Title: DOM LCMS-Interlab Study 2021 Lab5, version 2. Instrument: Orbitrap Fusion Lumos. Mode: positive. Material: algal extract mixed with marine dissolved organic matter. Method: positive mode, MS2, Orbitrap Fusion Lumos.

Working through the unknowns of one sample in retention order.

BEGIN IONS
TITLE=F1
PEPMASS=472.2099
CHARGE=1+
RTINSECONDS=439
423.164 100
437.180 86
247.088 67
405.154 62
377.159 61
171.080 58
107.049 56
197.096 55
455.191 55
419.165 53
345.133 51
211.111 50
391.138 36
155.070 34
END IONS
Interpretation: Small ions: 155.070 C8H11O3+, 107.049 C7H7O+. No formula scored well. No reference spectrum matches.

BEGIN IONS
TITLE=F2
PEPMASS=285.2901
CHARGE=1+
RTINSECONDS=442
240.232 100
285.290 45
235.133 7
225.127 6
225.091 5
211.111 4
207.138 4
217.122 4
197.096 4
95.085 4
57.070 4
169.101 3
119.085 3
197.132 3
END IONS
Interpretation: Tentatively N-[3-(Dimethylamino)propyl]dodecanamide, CCCCCCCCCCCC(=O)NCCCN(C)C or a related isomer (C17H36N2O, [M+H]+). Confidence 0.64.
Possible structures for C17H36N2O [M+H]+ (probability): N-[3-(Dimethylamino)propyl]dodecanamide, CCCCCCCCCCCC(=O)NCCCN(C)C (0.64); not listed (0.36)
Assigned peaks: 240.232 C15H30NO+ (loss of C2H7N); 285.290 C17H37N2O+ (precursor)

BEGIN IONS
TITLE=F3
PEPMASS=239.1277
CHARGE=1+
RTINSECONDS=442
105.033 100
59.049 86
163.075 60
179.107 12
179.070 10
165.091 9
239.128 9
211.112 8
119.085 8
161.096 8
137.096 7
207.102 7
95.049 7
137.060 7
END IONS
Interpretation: C13H19O4+; most likely C13H18O4 as [M+H]+. No structure assigned. Confidence 0.90.
Possible structures for C13H18O4 [M+H]+ (probability): 2-[2-(2-methoxyethoxy)ethoxy]-1-phenylethanone, COCCOCCOCC(=O)c1ccccc1 (0.14); 1-(2-hydroxypropoxy)propan-2-yl benzoate, CC(O)COCC(C)OC(=O)c1ccccc1 (0.09); not listed (0.77)
Assigned peaks: 59.049 C3H7O+; 95.049 C6H7O+; 105.033 C7H5O+; 119.085 C9H11+; 137.060 C8H9O2+; 137.096 C9H13O+; 161.096 C11H13O+ (loss of C2H6O3); 163.075 C10H11O2+ (loss of C3H8O2); 165.091 C10H13O2+ (loss of C3H6O2); 179.070 C10H11O3+ (loss of C3H8O); 179.107 C11H15O2+ (loss of C2H4O2); 207.102 C12H15O3+ (loss of CH4O); 239.128 C13H19O4+ (precursor)

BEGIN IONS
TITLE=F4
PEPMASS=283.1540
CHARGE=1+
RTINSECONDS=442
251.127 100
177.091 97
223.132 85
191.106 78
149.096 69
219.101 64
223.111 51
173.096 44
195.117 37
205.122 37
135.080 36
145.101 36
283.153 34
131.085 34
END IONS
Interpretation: C15H23O5+; most likely C15H22O5 as [M+H]+. No structure assigned. Confidence 0.88.
Assigned peaks: 131.085 C10H11+; 135.080 C9H11O+; 145.101 C11H13+; 149.096 C10H13O+; 173.096 C12H13O+; 177.091 C11H13O2+; 191.106 C12H15O2+ (loss of C3H8O3); 205.122 C13H17O2+ (loss of C2H6O3); 219.101 C13H15O3+ (loss of C2H8O2); 223.132 C13H19O3+ (loss of C2H4O2); 251.127 C14H19O4+ (loss of CH4O); 283.153 C15H23O5+ (precursor)

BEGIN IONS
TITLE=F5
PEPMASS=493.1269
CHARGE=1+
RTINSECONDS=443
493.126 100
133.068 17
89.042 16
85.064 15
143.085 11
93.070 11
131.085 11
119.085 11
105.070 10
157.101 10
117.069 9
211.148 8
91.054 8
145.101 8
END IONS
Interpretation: Small ions: 157.101 C12H13+, 145.101 C11H13+, 143.085 C11H11+, 131.085 C10H11+, 119.085 C9H11+, 117.069 C9H9+, 105.070 C8H9+, 93.070 C7H9+, 91.054 C7H7+, 85.064 C5H9O+. Often a marker: 91.054 (benzyl or tropylium); isomers are possible. Candidate ion formulas, none certain: C22H25N2O9S+ 0.10. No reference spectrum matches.

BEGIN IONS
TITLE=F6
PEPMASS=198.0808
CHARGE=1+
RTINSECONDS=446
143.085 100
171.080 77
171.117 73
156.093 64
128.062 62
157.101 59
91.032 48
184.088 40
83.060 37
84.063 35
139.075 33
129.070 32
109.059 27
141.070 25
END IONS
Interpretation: Ion formula probably C7H12N5S+. Much of the strong signal is not assigned to this ion.

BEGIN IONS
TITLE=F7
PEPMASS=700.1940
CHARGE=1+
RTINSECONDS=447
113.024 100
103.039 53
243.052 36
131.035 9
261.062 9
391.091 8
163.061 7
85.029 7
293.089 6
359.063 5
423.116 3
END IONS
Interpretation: Ion formula probably C26H38NO21+. Likely class: Carboxylic acids and derivatives. Confidence 0.89.
Assigned peaks: 85.029 C4H5O2+; 103.039 C4H7O3+; 113.024 C5H5O3+; 243.052 C13H9NO4+•

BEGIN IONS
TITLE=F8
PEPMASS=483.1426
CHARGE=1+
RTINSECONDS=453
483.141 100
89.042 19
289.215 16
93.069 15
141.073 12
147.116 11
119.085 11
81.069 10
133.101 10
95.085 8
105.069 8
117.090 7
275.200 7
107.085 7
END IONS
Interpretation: Small ions: 147.116 C11H15+, 133.101 C10H13+, 119.085 C9H11+, 117.090 C6H13O2+, 107.085 C8H11+, 105.069 C8H9+, 95.085 C7H11+, 93.069 C7H9+, 81.069 C6H9+. No formula scored well. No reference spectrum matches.

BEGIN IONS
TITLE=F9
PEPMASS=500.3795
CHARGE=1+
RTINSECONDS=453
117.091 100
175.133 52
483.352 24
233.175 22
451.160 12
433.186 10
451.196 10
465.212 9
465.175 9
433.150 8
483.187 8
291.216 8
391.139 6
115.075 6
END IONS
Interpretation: Tentatively PPG (8), CC(O)COC(C)COC(C)COC(C)COC(C)COC(C)COC(C)COC(C)CO or a related isomer (C24H50O9, [M+NH4]+). This scan alone may not settle the call. Confidence 0.69.
Possible structures for C24H50O9 [M+NH4]+ (probability): PPG (8), CC(O)COC(C)COC(C)COC(C)COC(C)COC(C)COC(C)COC(C)CO (0.27); not listed (0.73)
Assigned peaks: 115.075 C6H11O2+; 117.091 C6H13O2+; 175.133 C9H19O3+; 233.175 C12H25O4+; 483.352 C24H51O9+ (loss of NH3)

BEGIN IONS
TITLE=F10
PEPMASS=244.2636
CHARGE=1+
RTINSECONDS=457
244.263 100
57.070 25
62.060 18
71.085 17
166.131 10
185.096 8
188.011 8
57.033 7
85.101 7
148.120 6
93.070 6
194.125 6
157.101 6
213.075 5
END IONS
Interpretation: Ion formula probably C15H34NO+. This scan alone may not settle the call.

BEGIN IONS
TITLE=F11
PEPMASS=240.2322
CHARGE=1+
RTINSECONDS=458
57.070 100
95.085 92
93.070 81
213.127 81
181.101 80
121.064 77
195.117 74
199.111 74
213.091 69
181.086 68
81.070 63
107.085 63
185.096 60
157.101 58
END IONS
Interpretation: Ion formula probably C15H30NO+. Much of the strong signal is not assigned to this ion.

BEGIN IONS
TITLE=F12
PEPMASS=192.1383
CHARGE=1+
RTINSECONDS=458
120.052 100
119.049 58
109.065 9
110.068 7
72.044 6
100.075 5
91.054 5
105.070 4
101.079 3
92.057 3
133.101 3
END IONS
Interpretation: The ion is C12H18NO+. Much of the strong signal is not assigned to this ion.

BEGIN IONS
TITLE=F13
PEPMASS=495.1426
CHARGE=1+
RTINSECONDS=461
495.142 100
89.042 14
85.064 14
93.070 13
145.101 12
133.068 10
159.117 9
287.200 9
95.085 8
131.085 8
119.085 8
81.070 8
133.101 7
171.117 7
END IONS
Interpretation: Small ions: 171.117 C13H15+, 159.117 C12H15+, 145.101 C11H13+, 133.101 C10H13+, 131.085 C10H11+, 119.085 C9H11+, 95.085 C7H11+, 93.070 C7H9+, 85.064 C5H9O+, 81.070 C6H9+. Candidate ion formulas, none certain: C22H27N2O9S+ 0.09. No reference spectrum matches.

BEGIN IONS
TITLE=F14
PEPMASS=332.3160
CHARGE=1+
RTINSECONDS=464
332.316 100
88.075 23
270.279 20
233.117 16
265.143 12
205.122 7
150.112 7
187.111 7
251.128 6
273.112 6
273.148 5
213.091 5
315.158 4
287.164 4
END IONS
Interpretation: Ion formula probably C19H42NO3+.

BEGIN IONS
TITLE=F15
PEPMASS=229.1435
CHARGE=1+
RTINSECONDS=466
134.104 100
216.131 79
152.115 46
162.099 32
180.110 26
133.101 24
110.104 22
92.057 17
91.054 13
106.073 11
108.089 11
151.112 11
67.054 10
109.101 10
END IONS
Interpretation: C12H21O4+; most likely C12H20O4 as [M+H]+. No structure assigned. Much of the strong signal is not assigned to this ion.

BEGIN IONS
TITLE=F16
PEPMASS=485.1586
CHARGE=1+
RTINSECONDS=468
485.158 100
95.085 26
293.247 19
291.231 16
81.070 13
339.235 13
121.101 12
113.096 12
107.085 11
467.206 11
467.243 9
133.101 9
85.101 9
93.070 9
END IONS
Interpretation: Small ions: 133.101 C10H13+, 121.101 C9H13+, 113.096 C7H13O+, 107.085 C8H11+, 95.085 C7H11+, 93.070 C7H9+, 85.101 C6H13+, 81.070 C6H9+. No formula scored well. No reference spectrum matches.

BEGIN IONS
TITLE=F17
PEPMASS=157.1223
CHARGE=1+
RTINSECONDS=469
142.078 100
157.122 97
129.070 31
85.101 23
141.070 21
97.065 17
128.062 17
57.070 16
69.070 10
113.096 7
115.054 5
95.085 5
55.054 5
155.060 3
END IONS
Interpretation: Ion formula probably C9H17O2+.

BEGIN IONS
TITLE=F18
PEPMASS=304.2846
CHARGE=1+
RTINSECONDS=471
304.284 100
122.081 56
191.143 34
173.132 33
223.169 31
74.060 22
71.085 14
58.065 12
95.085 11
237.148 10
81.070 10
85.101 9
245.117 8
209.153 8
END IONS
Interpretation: Ion formula probably C17H38NO3+. Confidence 0.67.
Possible structures for C17H37NO3 [M+H]+ (probability): N,N-bis(2-hydroxyethyl)tridecan-1-amine oxide, CCCCCCCCCCCCC[N+]([O-])(CCO)CCO (0.48); not listed (0.52)
Assigned peaks: 58.065 C3H8N+; 71.085 C5H11+; 74.060 C3H8NO+; 81.070 C6H9+; 85.101 C6H13+; 95.085 C7H11+; 122.081 C4H12NO3+; 304.284 C17H38NO3+ (precursor)

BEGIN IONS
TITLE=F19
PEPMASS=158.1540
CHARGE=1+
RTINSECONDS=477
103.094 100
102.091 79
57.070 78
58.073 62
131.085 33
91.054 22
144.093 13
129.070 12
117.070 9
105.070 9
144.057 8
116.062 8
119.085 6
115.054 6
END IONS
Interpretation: C9H20NO+; most likely C9H19NO as [M+H]+. No structure assigned. Much of the strong signal is not assigned to this ion.

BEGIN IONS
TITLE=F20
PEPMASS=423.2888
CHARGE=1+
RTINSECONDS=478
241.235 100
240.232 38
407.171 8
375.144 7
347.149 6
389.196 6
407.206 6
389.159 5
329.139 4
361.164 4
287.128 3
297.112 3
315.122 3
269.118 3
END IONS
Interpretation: C20H43N2O5S+; most likely C20H42N2O5S as [M+H]+. No structure assigned.

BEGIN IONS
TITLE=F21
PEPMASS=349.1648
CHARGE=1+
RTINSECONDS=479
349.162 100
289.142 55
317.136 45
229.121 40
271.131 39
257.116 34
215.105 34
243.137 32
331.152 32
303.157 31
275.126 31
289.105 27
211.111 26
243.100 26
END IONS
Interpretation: The ion is C19H25O6+. Confidence 1.00.
Assigned peaks: 211.111 C15H15O+; 215.105 C14H15O2+; 229.121 C15H17O2+; 243.137 C16H19O2+; 349.162 C19H25O6+ (precursor)

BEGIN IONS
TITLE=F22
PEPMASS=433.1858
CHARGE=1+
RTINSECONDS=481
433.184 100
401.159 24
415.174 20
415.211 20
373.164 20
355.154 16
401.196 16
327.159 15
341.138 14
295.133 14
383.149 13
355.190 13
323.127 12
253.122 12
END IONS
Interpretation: C23H29O8+; most likely C23H28O8 as [M+H]+. No structure assigned. Confidence 0.73.
Assigned peaks: 253.122 C17H17O2+; 295.133 C19H19O3+; 323.127 C20H19O4+; 327.159 C20H23O4+; 341.138 C20H21O5+ (loss of C3H8O3); 355.154 C21H23O5+ (loss of C2H6O3); 355.190 C22H27O4+ (loss of CH2O4); 373.164 C21H25O6+ (loss of C2H4O2); 383.149 C22H23O6+ (loss of CH6O2); 401.159 C22H25O7+ (loss of CH4O); 415.174 C23H27O7+ (loss of H2O); 433.184 C23H29O8+ (precursor)

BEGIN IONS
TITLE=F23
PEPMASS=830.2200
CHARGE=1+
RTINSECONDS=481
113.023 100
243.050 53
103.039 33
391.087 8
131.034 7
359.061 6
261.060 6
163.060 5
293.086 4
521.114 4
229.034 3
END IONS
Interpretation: Small ions: 163.060 C6H11O5+, 131.034 C5H7O4+, 113.023 C5H5O3+, 103.039 C4H7O3+. No formula scored well. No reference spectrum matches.

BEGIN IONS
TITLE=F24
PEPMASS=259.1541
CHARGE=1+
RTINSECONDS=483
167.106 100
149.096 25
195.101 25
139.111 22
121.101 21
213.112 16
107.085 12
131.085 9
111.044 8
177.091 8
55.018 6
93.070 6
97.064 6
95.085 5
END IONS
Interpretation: Tentatively dimethyl 4-oxoundecanedioate, COC(=O)CCCCCCC(=O)CCC(=O)OC or a related isomer (C13H22O5, [M+H]+). Confidence 0.50.
Possible structures for C13H22O5 [M+H]+ (probability): dimethyl 4-oxoundecanedioate, COC(=O)CCCCCCC(=O)CCC(=O)OC (0.14); not listed (0.86)
Assigned peaks: 55.018 C3H3O+; 93.070 C7H9+; 95.085 C7H11+; 97.064 C6H9O+; 107.085 C8H11+; 111.044 C6H7O2+; 121.101 C9H13+; 131.085 C10H11+; 139.111 C9H15O+; 149.096 C10H13O+; 167.106 C10H15O2+ (loss of C3H8O3); 177.091 C11H13O2+ (loss of C2H10O3); 195.101 C11H15O3+ (loss of C2H8O2); 213.112 C11H17O4+ (loss of C2H6O)

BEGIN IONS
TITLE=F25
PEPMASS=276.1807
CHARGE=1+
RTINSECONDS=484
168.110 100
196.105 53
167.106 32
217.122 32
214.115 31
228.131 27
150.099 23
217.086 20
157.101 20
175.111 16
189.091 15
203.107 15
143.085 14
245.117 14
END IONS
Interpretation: C13H26NO5+; most likely C13H22O5 as [M+NH4]+. No structure assigned. Much of the strong signal is not assigned to this ion.

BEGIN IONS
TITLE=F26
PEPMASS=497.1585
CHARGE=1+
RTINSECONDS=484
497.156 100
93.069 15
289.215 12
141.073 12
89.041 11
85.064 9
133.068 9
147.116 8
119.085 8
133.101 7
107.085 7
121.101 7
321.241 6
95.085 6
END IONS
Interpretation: Small ions: 147.116 C11H15+, 133.101 C10H13+, 121.101 C9H13+, 119.085 C9H11+, 107.085 C8H11+, 95.085 C7H11+, 93.069 C7H9+, 85.064 C5H9O+. No formula scored well. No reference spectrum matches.

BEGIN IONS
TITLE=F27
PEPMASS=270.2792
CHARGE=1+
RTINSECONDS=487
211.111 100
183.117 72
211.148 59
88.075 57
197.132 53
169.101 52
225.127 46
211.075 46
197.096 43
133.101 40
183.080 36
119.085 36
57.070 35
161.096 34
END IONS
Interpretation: The ion is C17H36NO+. This scan alone may not settle the call. Much of the strong signal is not assigned to this ion.

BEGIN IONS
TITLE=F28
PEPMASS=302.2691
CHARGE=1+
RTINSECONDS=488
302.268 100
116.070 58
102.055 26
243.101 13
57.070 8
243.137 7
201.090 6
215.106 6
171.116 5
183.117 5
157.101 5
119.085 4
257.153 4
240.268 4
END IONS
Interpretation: [M+H]+ of C17H35NO3; probably CCCCCCCCCCCCCNC(C(=O)O)C(C)O or a near isomer. Confidence 0.79.
Possible structures for C17H35NO3 [M+H]+ (probability): CCCCCCCCCCCCCNC(C(=O)O)C(C)O (0.40); not listed (0.60)
Assigned peaks: 57.070 C4H9+; 102.055 C4H8NO2+; 116.070 C5H10NO2+; 119.085 C9H11+; 240.268 C16H34N+ (loss of CH2O3); 302.268 C17H36NO3+ (precursor)

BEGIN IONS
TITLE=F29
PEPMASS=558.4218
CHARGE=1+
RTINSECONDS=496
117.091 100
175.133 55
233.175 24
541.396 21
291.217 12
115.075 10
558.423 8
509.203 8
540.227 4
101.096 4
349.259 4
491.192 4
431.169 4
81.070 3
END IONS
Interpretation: Tentatively PPG (9), CC(O)COC(C)COC(C)COC(C)COC(C)COC(C)COC(C)COC(C)COC(C)CO or a related isomer (C27H56O10, [M+NH4]+). Confidence 0.56.
Possible structures for C27H56O10 [M+NH4]+ (probability): PPG (9), CC(O)COC(C)COC(C)COC(C)COC(C)COC(C)COC(C)COC(C)COC(C)CO (0.47); not listed (0.53)
Assigned peaks: 115.075 C6H11O2+; 117.091 C6H13O2+; 175.133 C9H19O3+; 233.175 C12H25O4+; 291.217 C15H31O5+; 558.423 C27H60NO10+ (precursor)
